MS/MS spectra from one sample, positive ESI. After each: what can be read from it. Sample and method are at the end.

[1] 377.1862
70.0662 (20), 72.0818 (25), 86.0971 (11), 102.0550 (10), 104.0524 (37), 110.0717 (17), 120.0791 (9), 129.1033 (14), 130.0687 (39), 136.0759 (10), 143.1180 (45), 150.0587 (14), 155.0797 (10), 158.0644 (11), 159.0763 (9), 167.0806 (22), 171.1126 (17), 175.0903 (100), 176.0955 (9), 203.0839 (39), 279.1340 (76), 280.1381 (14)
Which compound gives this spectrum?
Fragments with one fitting formula: 171.1126 C8H15N2O2+, 143.1180 C7H15N2O+, 136.0759 C8H10NO+, 102.0550 C4H8NO2+, 86.0971 C5H12N+. No formula scored well. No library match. Retention 72 s.

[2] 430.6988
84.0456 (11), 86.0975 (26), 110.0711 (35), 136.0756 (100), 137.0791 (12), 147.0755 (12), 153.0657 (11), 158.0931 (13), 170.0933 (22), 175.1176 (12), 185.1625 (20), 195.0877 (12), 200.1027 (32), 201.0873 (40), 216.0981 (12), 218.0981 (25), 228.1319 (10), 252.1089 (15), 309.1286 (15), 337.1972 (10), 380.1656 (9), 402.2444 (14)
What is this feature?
Fragments with one fitting formula: 153.0657 C7H9N2O2+, 147.0755 C5H11N2O3+, 136.0756 C8H10NO+, 110.0711 C5H8N3+. Possible markers: 136.0756 (tyrosine immonium), 110.0711 (histidine immonium). No formula scored well. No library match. Retention 73 s.

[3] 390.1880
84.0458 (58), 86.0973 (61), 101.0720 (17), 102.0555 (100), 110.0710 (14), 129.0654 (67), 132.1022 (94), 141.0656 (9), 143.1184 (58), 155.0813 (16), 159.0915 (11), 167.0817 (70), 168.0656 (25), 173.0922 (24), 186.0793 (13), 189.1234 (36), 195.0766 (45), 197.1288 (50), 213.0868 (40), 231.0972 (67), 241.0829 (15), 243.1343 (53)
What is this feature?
[M+H]+ of C16H27N3O8; a weak lead is Glu-Glu-Ile, CCC(C)C(NC(=O)C(CCC(=O)O)NC(=O)C(N)CCC(=O)O)C(=O)O or something close to it. Retention 73 s.
Possible structures for C16H27N3O8 [M+H]+ (probability): Glu-Glu-Leu, CC(C)CC(NC(=O)C(CCC(=O)O)NC(=O)C(N)CCC(=O)O)C(=O)O 0.30; Glu-Glu-Ile, CCC(C)C(NC(=O)C(CCC(=O)O)NC(=O)C(N)CCC(=O)O)C(=O)O 0.08; other 0.62

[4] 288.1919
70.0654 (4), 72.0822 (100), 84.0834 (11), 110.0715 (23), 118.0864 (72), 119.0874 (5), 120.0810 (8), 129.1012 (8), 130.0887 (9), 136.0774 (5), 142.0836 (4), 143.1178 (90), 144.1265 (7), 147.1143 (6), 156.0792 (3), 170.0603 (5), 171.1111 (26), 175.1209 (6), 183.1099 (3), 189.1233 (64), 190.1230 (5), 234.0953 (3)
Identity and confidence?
Assigned ions: 143.1178 C7H15N2O+, 118.0864 C5H12NO2+. Ion C13H26N3O4+, likely [M+H]+ of C13H25N3O4; structure open. Likely class: Polypeptides. Retention 73 s.
Possible structures for C13H25N3O4 [M+H]+ (probability): Val-Ala-Val, CC(NC(=O)C(N)C(C)C)C(=O)NC(C(=O)O)C(C)C 0.52; other 0.48

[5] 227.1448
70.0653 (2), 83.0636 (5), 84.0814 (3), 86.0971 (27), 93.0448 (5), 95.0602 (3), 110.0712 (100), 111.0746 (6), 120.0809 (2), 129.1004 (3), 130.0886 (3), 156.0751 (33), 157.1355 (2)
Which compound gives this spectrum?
No formula scored well. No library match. Retention 74 s.

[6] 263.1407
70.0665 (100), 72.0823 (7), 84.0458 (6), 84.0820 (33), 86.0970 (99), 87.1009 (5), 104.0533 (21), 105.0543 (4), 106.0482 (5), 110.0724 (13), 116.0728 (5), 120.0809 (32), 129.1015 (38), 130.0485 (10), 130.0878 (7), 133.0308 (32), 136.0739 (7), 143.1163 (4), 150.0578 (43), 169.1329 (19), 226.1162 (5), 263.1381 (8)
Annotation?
Ion C11H23N2O3S+, likely [M+H]+ of C11H22N2O3S; structure open. A better scan would help confirm this. Retention 78 s.

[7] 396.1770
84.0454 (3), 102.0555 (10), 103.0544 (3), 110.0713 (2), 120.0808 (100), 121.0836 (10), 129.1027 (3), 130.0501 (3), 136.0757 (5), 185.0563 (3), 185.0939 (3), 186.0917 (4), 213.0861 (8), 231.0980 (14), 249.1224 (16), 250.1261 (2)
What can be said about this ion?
[M+H]+ of C18H25N3O7; a weak lead is Phe-Glu-Thr, CC(O)C(NC(=O)C(CCC(=O)O)NC(=O)C(N)Cc1ccccc1)C(=O)O or something close to it. Retention 78 s.
Possible structures for C18H25N3O7 [M+H]+ (probability): Phe-Glu-Thr, CC(O)C(NC(=O)C(CCC(=O)O)NC(=O)C(N)Cc1ccccc1)C(=O)O 0.40; Glu-Phe-Thr, CC(O)C(NC(=O)C(Cc1ccccc1)NC(=O)C(N)CCC(=O)O)C(=O)O 0.20; other 0.40

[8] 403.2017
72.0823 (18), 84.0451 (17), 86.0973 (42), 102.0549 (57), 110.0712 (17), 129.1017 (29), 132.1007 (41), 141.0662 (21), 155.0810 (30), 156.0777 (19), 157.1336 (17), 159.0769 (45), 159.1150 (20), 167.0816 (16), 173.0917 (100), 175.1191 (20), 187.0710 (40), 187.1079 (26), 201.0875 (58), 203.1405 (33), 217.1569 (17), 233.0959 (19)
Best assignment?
Fragments with one fitting formula: 173.0917 C7H13N2O3+, 157.1336 C8H17N2O+, 102.0549 C4H8NO2+. No formula scored well. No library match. Retention 79 s.

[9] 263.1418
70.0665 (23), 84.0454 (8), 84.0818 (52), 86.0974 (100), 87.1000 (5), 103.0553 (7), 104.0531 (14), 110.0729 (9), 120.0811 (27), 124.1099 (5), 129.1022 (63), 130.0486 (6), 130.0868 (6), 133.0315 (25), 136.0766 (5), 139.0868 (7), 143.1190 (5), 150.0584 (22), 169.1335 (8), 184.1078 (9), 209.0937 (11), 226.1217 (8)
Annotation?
Tentative composition C11H23N2O3S+. Retention 80 s.

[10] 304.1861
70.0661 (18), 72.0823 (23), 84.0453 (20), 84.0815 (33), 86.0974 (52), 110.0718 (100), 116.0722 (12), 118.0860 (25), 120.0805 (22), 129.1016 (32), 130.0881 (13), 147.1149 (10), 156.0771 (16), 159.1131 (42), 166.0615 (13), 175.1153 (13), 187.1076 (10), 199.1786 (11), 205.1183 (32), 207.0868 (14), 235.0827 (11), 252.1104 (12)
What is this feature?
Tentative composition C13H26N3O5+. Retention 80 s.
Possible structures for C13H25N3O5 [M+H]+ (probability): Val-Ser-Val, CC(C)C(N)C(=O)NC(CO)C(=O)NC(C(=O)O)C(C)C 0.15; Ser-Val-Val, CC(C)C(NC(=O)C(NC(=O)C(N)CO)C(C)C)C(=O)O 0.14; CCCC(NC(=O)C(N)CO)C(=O)NC(C(=O)O)C(C)C (in silico) 0.03; other 0.68

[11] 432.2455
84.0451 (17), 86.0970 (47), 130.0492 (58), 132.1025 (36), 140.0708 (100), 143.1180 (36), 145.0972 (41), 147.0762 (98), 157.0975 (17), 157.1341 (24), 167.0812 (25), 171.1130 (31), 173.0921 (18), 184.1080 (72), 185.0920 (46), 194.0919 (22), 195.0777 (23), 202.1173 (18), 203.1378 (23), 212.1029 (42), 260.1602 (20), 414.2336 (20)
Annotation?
Tentative composition C18H34N5O7+. Retention 81 s.
Possible structures for C18H33N5O7 [M+H]+ (probability): CC(C)CC(NC(=O)C(C)NC(=O)C(NC(=O)C(N)CCC(N)=O)C(C)O)C(=O)O (in silico) 0.05; Ala-Leu-Thr-Gln, CC(C)CC(NC(=O)C(C)N)C(=O)NC(C(=O)NC(CCC(N)=O)C(=O)O)C(C)O 0.03; CCC(C)C(NC(=O)C(C)NC(=O)C(NC(=O)C(N)CCC(N)=O)C(C)O)C(=O)O (in silico) 0.03; other 0.89

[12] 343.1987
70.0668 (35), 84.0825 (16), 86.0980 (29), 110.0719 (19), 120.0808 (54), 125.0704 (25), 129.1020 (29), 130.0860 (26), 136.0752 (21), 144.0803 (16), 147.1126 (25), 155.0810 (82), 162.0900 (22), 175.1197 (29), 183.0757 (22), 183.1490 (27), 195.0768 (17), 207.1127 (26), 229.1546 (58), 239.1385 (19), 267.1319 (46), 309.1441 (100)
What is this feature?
Ion C15H27N4O5+, likely [M+H]+ of C15H26N4O5; structure open. Retention 84 s.

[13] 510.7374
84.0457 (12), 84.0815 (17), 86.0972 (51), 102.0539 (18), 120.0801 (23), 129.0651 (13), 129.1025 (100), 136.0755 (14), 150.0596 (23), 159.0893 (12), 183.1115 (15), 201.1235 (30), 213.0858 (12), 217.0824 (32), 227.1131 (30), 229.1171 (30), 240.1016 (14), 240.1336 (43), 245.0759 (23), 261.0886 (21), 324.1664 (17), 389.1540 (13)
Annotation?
Fragments with one fitting formula: 136.0755 C8H10NO+, 129.0651 C5H9N2O2+. No formula scored well. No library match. Retention 85 s.

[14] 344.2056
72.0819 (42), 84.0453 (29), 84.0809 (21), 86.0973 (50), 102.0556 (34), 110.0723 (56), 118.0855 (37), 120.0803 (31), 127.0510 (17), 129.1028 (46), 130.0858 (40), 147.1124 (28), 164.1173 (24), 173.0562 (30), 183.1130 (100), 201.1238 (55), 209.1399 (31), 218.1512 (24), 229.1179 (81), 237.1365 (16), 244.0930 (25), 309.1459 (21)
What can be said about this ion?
Fragments with one fitting formula: 164.1173 C9H14N3+, 147.1124 C6H15N2O2+, 118.0855 C5H12NO2+, 102.0556 C4H8NO2+, 84.0809 C5H10N+. Possible markers: 84.0809 (lysine or pipecolate immonium). No formula scored well. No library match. Retention 88 s.

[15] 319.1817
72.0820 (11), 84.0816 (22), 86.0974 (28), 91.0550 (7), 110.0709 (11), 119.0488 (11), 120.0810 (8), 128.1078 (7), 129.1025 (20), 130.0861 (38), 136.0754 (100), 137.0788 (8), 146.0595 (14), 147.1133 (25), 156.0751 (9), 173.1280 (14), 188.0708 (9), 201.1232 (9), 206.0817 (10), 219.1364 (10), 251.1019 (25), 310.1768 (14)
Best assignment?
Fragments with one fitting formula: 130.0861 C6H12NO2+, 110.0709 C5H8N3+. No formula scored well. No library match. Retention 88 s.

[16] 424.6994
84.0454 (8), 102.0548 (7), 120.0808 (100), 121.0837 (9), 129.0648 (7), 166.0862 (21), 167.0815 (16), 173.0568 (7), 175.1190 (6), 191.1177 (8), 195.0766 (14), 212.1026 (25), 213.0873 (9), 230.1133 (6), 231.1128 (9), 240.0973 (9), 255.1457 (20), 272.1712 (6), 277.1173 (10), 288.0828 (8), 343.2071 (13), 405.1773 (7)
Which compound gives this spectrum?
Fragments with one fitting formula: 167.0815 C8H11N2O2+, 102.0548 C4H8NO2+. No formula scored well. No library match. Retention 90 s.

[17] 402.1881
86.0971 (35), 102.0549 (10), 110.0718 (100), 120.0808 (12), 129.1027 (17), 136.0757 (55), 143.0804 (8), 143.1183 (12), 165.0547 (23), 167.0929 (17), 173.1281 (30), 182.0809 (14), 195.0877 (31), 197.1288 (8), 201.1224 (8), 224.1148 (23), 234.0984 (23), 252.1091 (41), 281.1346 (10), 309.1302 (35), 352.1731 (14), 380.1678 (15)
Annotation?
Fragments with one fitting formula: 143.1183 C7H15N2O+, 136.0757 C8H10NO+, 102.0549 C4H8NO2+, 86.0971 C5H12N+. Possible markers: 136.0757 (tyrosine immonium), 86.0971 (leucine or isoleucine immonium). No formula scored well. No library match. Retention 91 s.

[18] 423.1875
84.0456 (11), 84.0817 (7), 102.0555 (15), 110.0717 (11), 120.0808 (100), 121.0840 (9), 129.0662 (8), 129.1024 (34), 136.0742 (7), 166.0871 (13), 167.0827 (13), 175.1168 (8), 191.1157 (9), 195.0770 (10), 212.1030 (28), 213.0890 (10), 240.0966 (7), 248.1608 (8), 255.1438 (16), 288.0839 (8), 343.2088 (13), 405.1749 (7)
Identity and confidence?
Tentative composition C19H27N4O7+. Retention 93 s.
Possible structures for C19H26N4O7 [M+H]+ (probability): Glu-Gln-Phe, NC(=O)CCC(NC(=O)C(N)CCC(=O)O)C(=O)NC(Cc1ccccc1)C(=O)O 0.07; Gln-Glu-Phe, NC(=O)CCC(N)C(=O)NC(CCC(=O)O)C(=O)NC(Cc1ccccc1)C(=O)O 0.05; Phe-Gln-Glu, NC(=O)CCC(NC(=O)C(N)Cc1ccccc1)C(=O)NC(CCC(=O)O)C(=O)O 0.03; other 0.85

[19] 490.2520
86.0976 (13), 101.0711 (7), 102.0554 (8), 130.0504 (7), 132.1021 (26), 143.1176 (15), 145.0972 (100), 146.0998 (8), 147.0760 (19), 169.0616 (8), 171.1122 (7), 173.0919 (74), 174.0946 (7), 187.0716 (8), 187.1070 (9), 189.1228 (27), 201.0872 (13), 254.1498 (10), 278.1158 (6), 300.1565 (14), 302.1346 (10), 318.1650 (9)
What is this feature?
Fragments with one fitting formula: 173.0919 C7H13N2O3+, 147.0760 C5H11N2O3+, 145.0972 C6H13N2O2+, 132.1021 C6H14NO2+, 102.0554 C4H8NO2+. Candidate ion formulas, none certain: C25H36N3O7+ (score 0.14, explains 89%). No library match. Retention 95 s.

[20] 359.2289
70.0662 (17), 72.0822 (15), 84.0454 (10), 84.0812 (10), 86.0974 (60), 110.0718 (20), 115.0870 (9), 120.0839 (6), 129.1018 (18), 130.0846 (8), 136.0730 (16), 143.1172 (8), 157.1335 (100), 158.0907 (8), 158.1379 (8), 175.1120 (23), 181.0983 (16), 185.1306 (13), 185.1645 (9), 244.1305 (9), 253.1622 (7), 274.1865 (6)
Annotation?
Tentative composition C16H31N4O5+. A better scan would help confirm this. Retention 96 s.
Possible structures for C16H30N4O5 [M+H]+ (probability): CC(C)CC(N)C(=O)NC(C)C(=O)NCC(=O)NC(C(=O)O)C(C)C 0.10; other 0.90

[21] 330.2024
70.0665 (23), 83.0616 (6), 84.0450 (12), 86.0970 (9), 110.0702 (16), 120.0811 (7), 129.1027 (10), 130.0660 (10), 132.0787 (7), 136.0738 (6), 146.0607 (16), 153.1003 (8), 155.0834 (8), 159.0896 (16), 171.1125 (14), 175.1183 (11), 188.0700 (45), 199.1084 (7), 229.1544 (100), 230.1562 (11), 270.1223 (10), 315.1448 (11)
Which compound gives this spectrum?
Ion C15H28N3O5+, likely [M+H]+ of C15H27N3O5; structure open. A better scan would help confirm this. Retention 97 s.
Possible structures for C15H27N3O5 [M+H]+ (probability): Thr-Pro-Ile, CCC(C)C(NC(=O)C1CCCN1C(=O)C(N)C(C)O)C(=O)O 0.22; Thr-Pro-Leu, CC(C)CC(NC(=O)C1CCCN1C(=O)C(N)C(C)O)C(=O)O 0.12; other 0.66

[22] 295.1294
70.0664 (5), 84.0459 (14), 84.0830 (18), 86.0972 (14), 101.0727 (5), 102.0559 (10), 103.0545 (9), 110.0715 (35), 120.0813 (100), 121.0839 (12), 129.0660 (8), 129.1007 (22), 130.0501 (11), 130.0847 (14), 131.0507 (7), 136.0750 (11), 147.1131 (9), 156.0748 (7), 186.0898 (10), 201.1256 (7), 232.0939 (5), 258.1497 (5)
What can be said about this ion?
Tentative composition C14H19N2O5+. Likely class: Carboxylic acids and derivatives. Retention 97 s.
Possible structures for C14H18N2O5 [M+H]+ (probability): Glutamylphenylalanine, NC(CCC(=O)NC(Cc1ccccc1)C(=O)O)C(=O)O 0.38; other 0.62

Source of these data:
Sample origin: Mus musculus
MS platform: impact
Preparation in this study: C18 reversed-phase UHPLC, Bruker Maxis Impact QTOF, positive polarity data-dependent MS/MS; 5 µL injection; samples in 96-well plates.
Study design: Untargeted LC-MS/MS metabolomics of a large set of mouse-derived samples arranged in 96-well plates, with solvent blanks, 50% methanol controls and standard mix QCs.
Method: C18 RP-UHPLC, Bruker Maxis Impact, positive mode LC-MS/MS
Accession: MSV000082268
